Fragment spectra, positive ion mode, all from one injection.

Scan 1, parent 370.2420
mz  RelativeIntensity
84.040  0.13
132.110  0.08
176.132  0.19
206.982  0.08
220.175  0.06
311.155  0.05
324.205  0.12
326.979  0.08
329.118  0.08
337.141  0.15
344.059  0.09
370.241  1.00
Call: Ion formula probably C16H36NO8+. A better scan would help confirm this. Retention 1.9 min.

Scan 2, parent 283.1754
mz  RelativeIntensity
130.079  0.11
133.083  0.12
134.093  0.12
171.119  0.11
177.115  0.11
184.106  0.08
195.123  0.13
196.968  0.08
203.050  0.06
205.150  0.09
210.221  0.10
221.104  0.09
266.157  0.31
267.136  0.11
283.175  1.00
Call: Composition C12H27O7+; not identified further. A better scan would help confirm this. Retention 1.9 min.

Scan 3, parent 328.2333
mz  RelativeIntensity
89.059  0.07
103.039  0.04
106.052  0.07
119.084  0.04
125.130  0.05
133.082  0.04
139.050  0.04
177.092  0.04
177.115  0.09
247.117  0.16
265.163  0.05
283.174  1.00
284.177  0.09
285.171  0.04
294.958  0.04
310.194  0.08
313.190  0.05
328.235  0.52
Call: Losses from the precursor: C2H7N to 283.174. C14H34NO7+; most likely C14H30O7 as [M+NH4]+. No structure assigned. A better scan would help confirm this. Estimated probability 0.71. Retention 2.0 min.
Possible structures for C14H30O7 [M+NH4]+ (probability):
- CCOCCOCCOCCOCCOCCOCCO: 44%
- not listed: 56%

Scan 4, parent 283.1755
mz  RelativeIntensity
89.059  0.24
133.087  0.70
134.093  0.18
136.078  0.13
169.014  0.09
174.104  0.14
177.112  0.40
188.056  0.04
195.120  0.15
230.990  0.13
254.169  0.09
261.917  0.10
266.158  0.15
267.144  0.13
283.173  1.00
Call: Fragment formulas: 267.144 C11H23O7+, 195.120 C8H19O5+, 177.112 C8H17O4+, 133.087 C6H13O3+, 89.059 C4H9O2+. [M+H]+ of C12H26O7; a weak lead is Hexaethylene glycol, OCCOCCOCCOCCOCCOCCO or something close to it. Estimated probability 0.65. Retention 2.0 min.
Possible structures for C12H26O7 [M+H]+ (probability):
- Hexaethylene glycol, OCCOCCOCCOCCOCCOCCO: 43%
- not listed: 57%

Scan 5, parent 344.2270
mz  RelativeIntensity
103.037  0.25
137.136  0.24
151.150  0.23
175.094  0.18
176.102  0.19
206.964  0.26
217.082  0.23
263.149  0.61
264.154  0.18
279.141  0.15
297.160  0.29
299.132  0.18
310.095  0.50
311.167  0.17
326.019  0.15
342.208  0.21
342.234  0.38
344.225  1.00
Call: Ion formula probably C14H34NO8+. A better scan would help confirm this. Much of the strong signal is not assigned to this ion. Retention 2.0 min.

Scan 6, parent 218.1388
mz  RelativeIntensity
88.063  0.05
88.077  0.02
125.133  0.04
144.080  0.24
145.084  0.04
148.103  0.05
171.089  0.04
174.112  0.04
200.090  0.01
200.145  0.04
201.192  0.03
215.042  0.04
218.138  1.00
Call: Ion formula probably C10H20NO4+. A better scan would help confirm this. Retention 2.0 min.

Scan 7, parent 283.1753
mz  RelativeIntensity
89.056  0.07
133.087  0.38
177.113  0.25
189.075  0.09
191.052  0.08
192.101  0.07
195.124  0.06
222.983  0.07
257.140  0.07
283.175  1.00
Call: Tentatively Hexaethylene glycol, OCCOCCOCCOCCOCCOCCO (C12H26O7, [M+H]+). Estimated probability 0.65. Retention 2.0 min.
Possible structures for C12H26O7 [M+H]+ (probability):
- Hexaethylene glycol, OCCOCCOCCOCCOCCOCCO: 65%
- not listed: 35%

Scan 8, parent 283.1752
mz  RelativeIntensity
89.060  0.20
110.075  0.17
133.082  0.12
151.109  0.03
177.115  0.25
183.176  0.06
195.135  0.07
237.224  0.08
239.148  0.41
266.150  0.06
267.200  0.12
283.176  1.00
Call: Peaks explained: 239.148 C10H23O6+, 89.060 C4H9O2+. Tentatively Hexaethylene glycol, OCCOCCOCCOCCOCCOCCO (C12H26O7, [M+H]+). Retention 2.0 min.

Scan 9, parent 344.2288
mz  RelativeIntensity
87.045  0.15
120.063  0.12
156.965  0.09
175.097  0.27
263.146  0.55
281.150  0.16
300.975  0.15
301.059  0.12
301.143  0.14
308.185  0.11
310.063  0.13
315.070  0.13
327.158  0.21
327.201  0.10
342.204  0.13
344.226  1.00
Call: Losses from the precursor: NH3 to 327.201. Ion formula probably C14H34NO8+. A better scan would help confirm this. Estimated probability 0.87. Retention 2.0 min.

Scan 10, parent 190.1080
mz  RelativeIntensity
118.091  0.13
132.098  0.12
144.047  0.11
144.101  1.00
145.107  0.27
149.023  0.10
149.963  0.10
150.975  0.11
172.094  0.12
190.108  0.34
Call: Composition C8H16NO4+; not identified further. A better scan would help confirm this. Estimated probability 0.98. Retention 2.0 min.

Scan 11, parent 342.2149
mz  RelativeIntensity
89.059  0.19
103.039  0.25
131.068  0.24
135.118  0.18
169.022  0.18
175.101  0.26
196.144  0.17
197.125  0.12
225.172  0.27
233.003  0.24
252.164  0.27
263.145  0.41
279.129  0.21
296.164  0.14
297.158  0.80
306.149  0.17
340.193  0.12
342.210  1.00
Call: Losses from the precursor: C2H7N to 297.158. By mass alone: 135.118 C10H15+, 89.059 C4H9O2+. Retention 2.1 min.

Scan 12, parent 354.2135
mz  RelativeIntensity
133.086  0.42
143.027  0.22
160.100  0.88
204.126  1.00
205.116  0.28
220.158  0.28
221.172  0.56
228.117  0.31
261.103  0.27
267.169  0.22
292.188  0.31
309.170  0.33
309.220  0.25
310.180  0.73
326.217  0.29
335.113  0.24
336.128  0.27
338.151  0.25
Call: Losses from the precursor: CO to 326.217. Ion formula probably C15H32NO8+. A better scan would help confirm this. Much of the strong signal is not assigned to this ion. Retention 2.1 min.

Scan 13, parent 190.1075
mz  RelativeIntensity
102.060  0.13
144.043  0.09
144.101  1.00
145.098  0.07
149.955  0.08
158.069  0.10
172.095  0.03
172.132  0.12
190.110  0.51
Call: Losses from the precursor: CH2O2 to 144.101. Tentative formulas, best first: C8H16NO4+, score 0.89. Top candidate: [M+H]+ of C8H15NO4. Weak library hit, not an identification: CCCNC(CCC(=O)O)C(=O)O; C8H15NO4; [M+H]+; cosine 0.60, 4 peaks. Retention 2.1 min.

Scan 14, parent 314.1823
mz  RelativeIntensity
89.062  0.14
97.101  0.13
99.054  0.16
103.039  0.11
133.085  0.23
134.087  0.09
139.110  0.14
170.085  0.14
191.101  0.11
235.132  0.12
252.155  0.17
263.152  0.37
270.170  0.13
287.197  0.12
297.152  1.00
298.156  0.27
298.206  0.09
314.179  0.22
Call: C12H28NO8+; most likely C12H24O8 as [M+NH4]+. No structure assigned. A better scan would help confirm this. Estimated probability 0.90. Retention 2.1 min.

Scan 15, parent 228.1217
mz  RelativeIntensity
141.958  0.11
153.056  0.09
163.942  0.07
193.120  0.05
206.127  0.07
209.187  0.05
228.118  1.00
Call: Composition C9H19NNaO4+; not identified further. Another ion of the same compound would help confirm this. Retention 2.1 min.

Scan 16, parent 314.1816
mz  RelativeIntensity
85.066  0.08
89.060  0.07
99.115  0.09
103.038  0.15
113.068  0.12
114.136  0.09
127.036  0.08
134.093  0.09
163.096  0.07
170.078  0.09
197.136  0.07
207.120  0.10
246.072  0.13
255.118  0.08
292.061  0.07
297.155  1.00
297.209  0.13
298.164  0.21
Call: Losses from the precursor: NH3 to 297.155. C12H28NO8+; most likely C12H24O8 as [M+NH4]+. No structure assigned. A better scan would help confirm this. Estimated probability 0.90. Retention 2.1 min.

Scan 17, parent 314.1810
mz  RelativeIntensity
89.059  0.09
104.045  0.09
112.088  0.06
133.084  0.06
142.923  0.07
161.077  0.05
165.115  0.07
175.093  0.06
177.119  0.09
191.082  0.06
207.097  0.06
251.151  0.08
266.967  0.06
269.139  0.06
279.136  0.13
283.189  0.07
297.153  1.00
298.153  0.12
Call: Losses from the precursor: NH3 to 297.153. C12H28NO8+; most likely C12H24O8 as [M+NH4]+. No structure assigned. A better scan would help confirm this. Estimated probability 0.90. Retention 2.2 min.

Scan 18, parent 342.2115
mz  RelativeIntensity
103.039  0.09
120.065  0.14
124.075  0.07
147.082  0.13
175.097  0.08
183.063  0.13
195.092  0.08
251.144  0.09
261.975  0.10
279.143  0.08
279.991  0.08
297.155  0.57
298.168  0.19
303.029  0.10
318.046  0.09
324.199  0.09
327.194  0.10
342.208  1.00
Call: Losses from the precursor: H2O to 324.199, C2H7N to 297.155. By mass alone: 120.065 C4H10NO3+. Retention 2.2 min.

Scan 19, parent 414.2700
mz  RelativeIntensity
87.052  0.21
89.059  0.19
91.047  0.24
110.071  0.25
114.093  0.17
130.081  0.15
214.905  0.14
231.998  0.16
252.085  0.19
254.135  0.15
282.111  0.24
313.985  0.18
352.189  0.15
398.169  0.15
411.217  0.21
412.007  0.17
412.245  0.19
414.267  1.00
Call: By mass alone: 114.093 C6H12NO+, 89.059 C4H9O2+. Retention 2.2 min.

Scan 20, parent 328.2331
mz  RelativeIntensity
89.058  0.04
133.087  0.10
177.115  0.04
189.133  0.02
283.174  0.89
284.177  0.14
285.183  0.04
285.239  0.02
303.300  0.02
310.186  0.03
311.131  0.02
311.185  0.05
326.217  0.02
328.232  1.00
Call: Losses from the precursor: C2H7N to 283.174. Tentatively CCOCCOCCOCCOCCOCCOCCO (C14H30O7, [M+NH4]+). A better scan would help confirm this. Estimated probability 0.57. Retention 2.2 min.
Possible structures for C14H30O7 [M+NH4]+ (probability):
- CCOCCOCCOCCOCCOCCOCCO: 57%
- not listed: 43%

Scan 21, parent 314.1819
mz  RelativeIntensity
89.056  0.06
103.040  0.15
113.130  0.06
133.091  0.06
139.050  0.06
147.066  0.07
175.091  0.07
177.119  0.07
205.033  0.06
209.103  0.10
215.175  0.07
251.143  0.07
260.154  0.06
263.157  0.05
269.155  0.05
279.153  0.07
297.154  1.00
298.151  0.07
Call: Losses from the precursor: NH3 to 297.154. C12H28NO8+; most likely C12H24O8 as [M+NH4]+. No structure assigned. A better scan would help confirm this. Estimated probability 0.90. Retention 2.2 min.

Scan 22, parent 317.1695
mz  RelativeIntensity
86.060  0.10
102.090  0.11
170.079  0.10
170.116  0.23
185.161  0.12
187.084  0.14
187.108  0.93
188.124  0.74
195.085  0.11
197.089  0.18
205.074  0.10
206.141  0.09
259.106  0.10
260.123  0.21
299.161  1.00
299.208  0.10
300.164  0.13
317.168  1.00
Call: Losses from the precursor: H2O to 299.161. Ion formula probably C14H25N2O6+. A better scan would help confirm this. Estimated probability 0.73. Retention 2.2 min.

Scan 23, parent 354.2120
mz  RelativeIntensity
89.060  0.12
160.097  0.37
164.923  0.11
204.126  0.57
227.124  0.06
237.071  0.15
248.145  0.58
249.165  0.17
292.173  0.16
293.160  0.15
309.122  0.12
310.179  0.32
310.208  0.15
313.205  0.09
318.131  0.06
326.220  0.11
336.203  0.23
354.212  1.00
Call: Losses from the precursor: H2O to 336.203. Fragment formulas: 336.203 C15H30NO7+, 160.097 C7H14NO3+. Ion formula probably C15H32NO8+. Retention 2.2 min.

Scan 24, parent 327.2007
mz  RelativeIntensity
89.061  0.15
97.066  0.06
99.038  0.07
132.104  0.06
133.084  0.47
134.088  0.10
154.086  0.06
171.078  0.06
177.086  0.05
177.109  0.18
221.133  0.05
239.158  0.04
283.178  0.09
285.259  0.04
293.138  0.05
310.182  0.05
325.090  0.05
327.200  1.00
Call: Peaks explained: 133.084 C6H13O3+, 89.061 C4H9O2+. Likely heptaethylene glycol, OCCOCCOCCOCCOCCOCCOCCO (C14H30O8, [M+H]+). Retention 2.2 min.

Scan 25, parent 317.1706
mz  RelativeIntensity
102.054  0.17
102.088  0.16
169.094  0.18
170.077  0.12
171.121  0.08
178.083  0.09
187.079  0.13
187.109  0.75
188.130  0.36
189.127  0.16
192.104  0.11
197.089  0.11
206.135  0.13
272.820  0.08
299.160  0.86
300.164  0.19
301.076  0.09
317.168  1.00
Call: Losses from the precursor: H2O to 299.160, C5H7NO3 to 188.130. Ion formula probably C14H25N2O6+. A better scan would help confirm this. Estimated probability 0.77. Retention 2.3 min.
Possible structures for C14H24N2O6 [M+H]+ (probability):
- Mycosporine-lysine, COC1=C(NCCCCC(N)C(=O)O)CC(O)(CO)CC1=O: 10%
- not listed: 90%

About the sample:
Sample origin: Homo sapiens
Acquired on: maXis
Preparation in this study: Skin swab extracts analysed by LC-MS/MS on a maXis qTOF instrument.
Sample: material: skin swab extract
Title: skin swabs
Repository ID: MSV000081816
